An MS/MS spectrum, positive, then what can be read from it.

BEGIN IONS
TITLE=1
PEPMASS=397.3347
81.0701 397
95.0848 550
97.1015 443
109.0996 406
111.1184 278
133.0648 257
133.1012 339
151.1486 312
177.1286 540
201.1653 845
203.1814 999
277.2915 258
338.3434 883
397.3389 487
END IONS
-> Ion formula probably C24H45O4+. RT = 817 s

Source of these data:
Organism or sample type: Euphorbia hyssopifolia
Mass spectrometer: Maxis II q-TOF
Preparation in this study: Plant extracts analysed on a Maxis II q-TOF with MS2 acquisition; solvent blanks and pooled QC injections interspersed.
This injection: material: stem
Data set: Various plant parts
Repository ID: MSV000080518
